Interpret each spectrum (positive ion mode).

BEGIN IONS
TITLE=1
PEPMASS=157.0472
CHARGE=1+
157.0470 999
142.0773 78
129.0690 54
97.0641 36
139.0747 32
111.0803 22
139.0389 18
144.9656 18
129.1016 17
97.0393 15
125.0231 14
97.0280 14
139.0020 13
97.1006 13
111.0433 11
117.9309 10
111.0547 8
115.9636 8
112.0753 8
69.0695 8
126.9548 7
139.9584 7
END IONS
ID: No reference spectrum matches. No confident formula. Small ions: 111.0547 C5H7N2O+, 111.0433 C6H7O2+, 97.0641 C6H9O+, 97.0393 C4H5N2O+, 97.0280 C5H5O2+, 69.0695 C5H9+. Observed at 1.2 min.

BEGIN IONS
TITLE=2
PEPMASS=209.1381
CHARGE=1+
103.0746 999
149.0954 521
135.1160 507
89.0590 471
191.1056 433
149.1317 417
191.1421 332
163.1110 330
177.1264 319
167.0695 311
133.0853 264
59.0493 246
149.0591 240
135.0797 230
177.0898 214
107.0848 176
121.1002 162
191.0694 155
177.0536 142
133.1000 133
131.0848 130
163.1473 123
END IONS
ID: [M+H]+ of C9H20O5; a weak lead is COCCOCCOCCOCCO or something close to it. Observed at 15.0 min.

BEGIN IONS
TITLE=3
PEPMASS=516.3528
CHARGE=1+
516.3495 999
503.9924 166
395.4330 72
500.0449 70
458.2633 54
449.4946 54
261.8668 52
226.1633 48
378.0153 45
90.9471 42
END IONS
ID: Composition C27H50NO8+; not identified further. A better scan would help confirm this. Observed at 10.0 min.

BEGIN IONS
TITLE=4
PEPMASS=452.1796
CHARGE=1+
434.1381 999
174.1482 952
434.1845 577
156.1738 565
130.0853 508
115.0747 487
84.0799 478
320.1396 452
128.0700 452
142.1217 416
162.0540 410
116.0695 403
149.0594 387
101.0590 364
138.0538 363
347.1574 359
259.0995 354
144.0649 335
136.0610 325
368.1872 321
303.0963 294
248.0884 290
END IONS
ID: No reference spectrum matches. No confident formula. Small ions: 174.1482 C9H20NO2+, 156.1738 C10H22N+, 144.0649 C6H10NO3+, 142.1217 C8H16NO+, 136.0610 C5H6N5+, 130.0853 C6H12NO2+, 128.0700 C6H10NO2+, 115.0747 C6H11O2+, 101.0590 C5H9O2+. Observed at 3.3 min.

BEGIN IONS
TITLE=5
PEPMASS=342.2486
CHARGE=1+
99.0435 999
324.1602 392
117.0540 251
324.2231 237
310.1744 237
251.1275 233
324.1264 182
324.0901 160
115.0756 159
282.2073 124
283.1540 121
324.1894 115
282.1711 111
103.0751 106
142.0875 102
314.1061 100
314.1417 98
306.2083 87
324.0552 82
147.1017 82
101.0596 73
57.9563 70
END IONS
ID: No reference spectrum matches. No confident formula. Small ions: 117.0540 C5H9O3+, 103.0751 C5H11O2+, 101.0596 C5H9O2+, 99.0435 C5H7O2+. Observed at 4.3 min.

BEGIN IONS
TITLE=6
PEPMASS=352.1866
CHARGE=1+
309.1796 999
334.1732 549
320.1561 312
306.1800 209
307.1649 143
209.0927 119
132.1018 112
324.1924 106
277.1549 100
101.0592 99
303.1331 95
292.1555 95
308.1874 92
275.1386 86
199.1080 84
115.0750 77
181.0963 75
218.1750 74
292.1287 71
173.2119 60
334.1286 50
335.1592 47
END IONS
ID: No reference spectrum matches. No confident formula. Losses from the precursor: HNCO to 309.1796, CH3NO to 307.1649, CH2O2 to 306.1800. Small ions: 115.0750 C6H11O2+, 101.0592 C5H9O2+. Observed at 3.6 min.

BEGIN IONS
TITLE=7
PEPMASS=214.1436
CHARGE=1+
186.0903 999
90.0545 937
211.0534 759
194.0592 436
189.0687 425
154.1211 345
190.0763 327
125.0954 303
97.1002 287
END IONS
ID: Ion C11H20NO3+, likely [M+H]+ of C11H19NO3; structure open. Observed at 6.1 min.

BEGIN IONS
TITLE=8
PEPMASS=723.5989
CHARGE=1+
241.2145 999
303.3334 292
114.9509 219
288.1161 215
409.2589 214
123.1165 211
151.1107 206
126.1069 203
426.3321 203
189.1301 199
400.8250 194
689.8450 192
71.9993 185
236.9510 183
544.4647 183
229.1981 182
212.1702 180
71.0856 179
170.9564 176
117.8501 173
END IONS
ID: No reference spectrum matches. No confident formula. Small ions: 151.1107 C10H15O+, 123.1165 C9H15+, 71.0856 C5H11+. Observed at 11.5 min.

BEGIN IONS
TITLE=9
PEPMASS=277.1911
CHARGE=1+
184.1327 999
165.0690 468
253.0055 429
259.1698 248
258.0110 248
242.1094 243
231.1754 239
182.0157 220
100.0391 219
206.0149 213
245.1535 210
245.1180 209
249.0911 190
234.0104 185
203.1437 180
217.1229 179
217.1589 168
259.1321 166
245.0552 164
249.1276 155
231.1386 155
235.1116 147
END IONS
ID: Best ion formula, uncertain: C16H25N2O2+. Observed at 7.2 min.

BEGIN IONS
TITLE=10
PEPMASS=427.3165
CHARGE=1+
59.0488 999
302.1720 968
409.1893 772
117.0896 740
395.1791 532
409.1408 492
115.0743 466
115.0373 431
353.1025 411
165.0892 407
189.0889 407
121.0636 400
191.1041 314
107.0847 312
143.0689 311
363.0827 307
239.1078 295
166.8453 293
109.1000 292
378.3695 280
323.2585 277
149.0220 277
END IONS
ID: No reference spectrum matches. No confident formula. Small ions: 107.0847 C8H11+, 59.0488 C3H7O+. Observed at 6.5 min.

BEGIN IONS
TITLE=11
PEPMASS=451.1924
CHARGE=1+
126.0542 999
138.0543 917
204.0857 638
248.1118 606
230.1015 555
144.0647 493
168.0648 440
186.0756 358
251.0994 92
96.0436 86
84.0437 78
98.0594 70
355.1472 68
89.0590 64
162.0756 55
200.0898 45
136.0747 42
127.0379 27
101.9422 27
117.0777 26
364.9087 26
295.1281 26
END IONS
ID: Best ion formula, uncertain: C18H31N2O11+. Confidence 0.69. Observed at 1.4 min.
Peak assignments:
84.0437 = C4H6NO+
89.0590 = C4H9O2+
96.0436 = C5H6NO+
98.0594 = C5H8NO+
126.0542 = C6H8NO2+
136.0747 = C8H10NO+
138.0543 = C7H8NO2+
144.0647 = C6H10NO3+
162.0756 = C6H12NO4+
168.0648 = C8H10NO3+
186.0756 = C8H12NO4+
204.0857 = C8H14NO5+
230.1015 = C10H16NO5+
248.1118 = C10H18NO6+

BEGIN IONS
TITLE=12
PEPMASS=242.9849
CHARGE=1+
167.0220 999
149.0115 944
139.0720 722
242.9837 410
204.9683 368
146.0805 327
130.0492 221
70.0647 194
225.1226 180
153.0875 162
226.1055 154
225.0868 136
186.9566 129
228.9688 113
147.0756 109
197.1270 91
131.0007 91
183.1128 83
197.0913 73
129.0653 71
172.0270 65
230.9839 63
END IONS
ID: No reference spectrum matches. No confident formula. Observed at 0.6 min.

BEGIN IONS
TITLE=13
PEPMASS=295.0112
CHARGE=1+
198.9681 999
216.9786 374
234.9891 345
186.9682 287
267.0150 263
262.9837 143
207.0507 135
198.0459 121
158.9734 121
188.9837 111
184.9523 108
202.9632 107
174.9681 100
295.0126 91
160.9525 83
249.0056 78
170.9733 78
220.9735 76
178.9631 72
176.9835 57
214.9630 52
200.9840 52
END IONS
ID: Likely inorganic or metal-containing ion. Confidence 0.80. Observed at 0.8 min.

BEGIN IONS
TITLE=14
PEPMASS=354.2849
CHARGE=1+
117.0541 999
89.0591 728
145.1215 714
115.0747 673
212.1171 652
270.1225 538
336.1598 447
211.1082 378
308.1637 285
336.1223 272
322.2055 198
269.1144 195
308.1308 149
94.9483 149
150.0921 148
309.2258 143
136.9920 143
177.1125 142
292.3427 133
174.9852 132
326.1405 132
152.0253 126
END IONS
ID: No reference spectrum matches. No confident formula. Losses from the precursor: C2H7N to 309.2258. Small ions: 145.1215 C8H17O2+, 117.0541 C5H9O3+, 115.0747 C6H11O2+, 89.0591 C4H9O2+. Observed at 5.9 min.

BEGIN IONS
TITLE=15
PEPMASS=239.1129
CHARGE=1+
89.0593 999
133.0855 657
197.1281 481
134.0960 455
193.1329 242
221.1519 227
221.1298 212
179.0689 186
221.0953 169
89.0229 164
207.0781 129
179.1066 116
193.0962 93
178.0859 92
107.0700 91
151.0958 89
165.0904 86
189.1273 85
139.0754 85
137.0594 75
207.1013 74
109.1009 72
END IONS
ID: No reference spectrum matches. No confident formula. Small ions: 165.0904 C10H13O2+, 151.0958 C6H15O4+, 133.0855 C6H13O3+, 107.0700 C4H11O3+, 89.0593 C4H9O2+, 89.0229 C3H5O3+. Observed at 2.1 min.

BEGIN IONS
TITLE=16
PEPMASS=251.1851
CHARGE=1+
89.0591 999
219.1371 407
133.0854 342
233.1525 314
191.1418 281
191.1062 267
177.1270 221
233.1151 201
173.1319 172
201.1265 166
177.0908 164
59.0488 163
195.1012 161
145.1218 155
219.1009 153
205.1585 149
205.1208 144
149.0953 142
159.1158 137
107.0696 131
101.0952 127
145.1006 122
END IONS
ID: [M+H]+ of C12H26O5; a weak lead is Tetraethyleneglycol monobutyl ether, CCCCOCCOCCOCCOCCO or something close to it. Observed at 14.2 min.

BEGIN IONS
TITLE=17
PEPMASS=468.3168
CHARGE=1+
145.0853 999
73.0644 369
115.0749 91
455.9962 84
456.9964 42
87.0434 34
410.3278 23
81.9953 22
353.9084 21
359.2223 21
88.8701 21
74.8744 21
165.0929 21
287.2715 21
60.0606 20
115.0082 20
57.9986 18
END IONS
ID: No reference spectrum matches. Candidate ion formulas, none certain: C22H46NO9+ (score 0.72, explains 54%). If right, neutral C22H42O9, [M+NH4]+. If C22H46NO9+: peaks explained: 145.0853 C7H13O3+, 115.0749 C6H11O2+, 73.0644 C4H9O+. Observed at 8.1 min.

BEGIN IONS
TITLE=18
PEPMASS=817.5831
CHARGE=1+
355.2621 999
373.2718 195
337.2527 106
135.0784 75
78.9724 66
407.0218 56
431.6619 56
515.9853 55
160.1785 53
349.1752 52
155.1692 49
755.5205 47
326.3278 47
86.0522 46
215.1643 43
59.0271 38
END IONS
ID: Best ion formula, uncertain: C48H81O10+. Confidence 0.87. Observed at 7.7 min.
Peak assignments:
355.2621 = C24H35O2+
373.2718 = C24H37O3+

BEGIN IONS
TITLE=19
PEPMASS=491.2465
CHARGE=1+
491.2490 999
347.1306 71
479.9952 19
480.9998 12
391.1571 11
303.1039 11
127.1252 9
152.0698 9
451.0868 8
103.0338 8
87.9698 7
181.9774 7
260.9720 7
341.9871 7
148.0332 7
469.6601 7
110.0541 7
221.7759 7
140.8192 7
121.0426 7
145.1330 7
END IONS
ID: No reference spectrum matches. No confident formula. Small ions: 152.0698 C8H10NO2+, 145.1330 C7H17N2O+. Observed at 7.0 min.

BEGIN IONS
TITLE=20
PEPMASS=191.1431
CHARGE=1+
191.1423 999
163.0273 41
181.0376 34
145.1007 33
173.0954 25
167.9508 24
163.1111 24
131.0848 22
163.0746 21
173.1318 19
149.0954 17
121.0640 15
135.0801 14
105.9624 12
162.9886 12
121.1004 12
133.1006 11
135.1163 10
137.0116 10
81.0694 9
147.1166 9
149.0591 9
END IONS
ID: Ion C13H19O+, likely [M+H]+ of C13H18O; structure open. Confidence 0.89. Observed at 0.8 min.
Peak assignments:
81.0694 = C6H9+
121.0640 = C8H9O+ (C5H10 lost)
121.1004 = C9H13+ (C4H6O lost)
131.0848 = C10H11+ (C3H8O lost)
133.1006 = C10H13+ (C3H6O lost)
135.0801 = C9H11O+ (C4H8 lost)
135.1163 = C10H15+ (C3H4O lost)
145.1007 = C11H13+ (C2H6O lost)
147.1166 = C11H15+ (C2H4O lost)
149.0954 = C10H13O+ (C3H6 lost)
163.1111 = C11H15O+ (C2H4 lost)
173.1318 = C13H17+ (H2O lost)
191.1423 = precursor
Ranked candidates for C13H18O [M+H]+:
4-[(E)-but-2-enylidene]-3,5,5-trimethylcyclohex-2-en-1-one, CC=CC=C1C(C)=CC(=O)CC1(C)C (33%)
2,7-dimethyltricyclo[5.2.2.01,5]undec-5-en-8-one, CC1CCC2=CC3(C)CCC21CC3=O (9%)
Megastigmatrienone, C=CC=CC1C(C)=CC(=O)CC1(C)C (6%)
not listed (52%)

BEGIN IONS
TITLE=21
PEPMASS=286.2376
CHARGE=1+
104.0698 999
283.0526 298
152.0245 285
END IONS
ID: Best ion formula, uncertain: C16H32NO3+. Confidence 0.62. Observed at 9.9 min.
Peak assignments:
104.0698 = C4H10NO2+

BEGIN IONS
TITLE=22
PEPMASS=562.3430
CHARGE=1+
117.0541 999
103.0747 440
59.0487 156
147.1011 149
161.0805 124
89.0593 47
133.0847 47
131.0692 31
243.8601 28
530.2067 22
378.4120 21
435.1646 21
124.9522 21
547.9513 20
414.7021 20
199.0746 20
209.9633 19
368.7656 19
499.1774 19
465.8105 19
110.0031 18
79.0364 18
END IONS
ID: Tentatively COCCOCCOCCOCCOCCOCCOCCOCCOCCOCCOCC(=O)OC (C24H48O13, [M+NH4]+). Class: Carboxylic acids and derivatives. Confidence 0.51. Observed at 5.1 min.
Peak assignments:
59.0487 = C3H7O+
89.0593 = C4H9O2+
103.0747 = C5H11O2+
117.0541 = C5H9O3+
133.0847 = C6H13O3+
147.1011 = C7H15O3+
161.0805 = C7H13O4+
Ranked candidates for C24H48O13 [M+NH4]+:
COCCOCCOCCOCCOCCOCCOCCOCCOCCOCCOCC(=O)OC (51%)
COCCOCCOCCOCCOCCOCCOCCOCCOCCOCCOCCC(=O)O (17%)
not listed (32%)

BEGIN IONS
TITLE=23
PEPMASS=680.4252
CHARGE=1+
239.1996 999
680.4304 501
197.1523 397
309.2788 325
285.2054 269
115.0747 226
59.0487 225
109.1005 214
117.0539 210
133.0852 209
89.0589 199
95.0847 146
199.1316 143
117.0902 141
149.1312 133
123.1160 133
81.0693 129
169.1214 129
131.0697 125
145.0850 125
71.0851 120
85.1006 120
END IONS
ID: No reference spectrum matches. No confident formula. Small ions: 169.1214 C10H17O2+, 145.0850 C7H13O3+, 133.0852 C6H13O3+, 131.0697 C6H11O3+, 123.1160 C9H15+, 117.0902 C6H13O2+, 117.0539 C5H9O3+, 115.0747 C6H11O2+, 109.1005 C8H13+, 95.0847 C7H11+, 89.0589 C4H9O2+, 85.1006 C6H13+, 81.0693 C6H9+, 71.0851 C5H11+, 59.0487 C3H7O+. Observed at 11.0 min.

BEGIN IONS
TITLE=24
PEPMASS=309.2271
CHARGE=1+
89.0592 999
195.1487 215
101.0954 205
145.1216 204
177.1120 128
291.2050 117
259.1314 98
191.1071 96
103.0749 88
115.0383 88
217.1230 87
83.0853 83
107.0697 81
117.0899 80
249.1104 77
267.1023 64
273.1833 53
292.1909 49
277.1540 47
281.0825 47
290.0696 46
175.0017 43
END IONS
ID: Ion C15H33O6+, likely [M+H]+ of C15H32O6; structure open. Confidence 0.83. Observed at 5.9 min.
Peak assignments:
83.0853 = C6H11+
89.0592 = C4H9O2+
101.0954 = C6H13O+
103.0749 = C5H11O2+
107.0697 = C4H11O3+
115.0383 = C5H7O3+
117.0899 = C6H13O2+
145.1216 = C8H17O2+
177.1120 = C8H17O4+

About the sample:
Source given for the study: environmental samples
MS platform: LTQ Orbitrap Elite
Run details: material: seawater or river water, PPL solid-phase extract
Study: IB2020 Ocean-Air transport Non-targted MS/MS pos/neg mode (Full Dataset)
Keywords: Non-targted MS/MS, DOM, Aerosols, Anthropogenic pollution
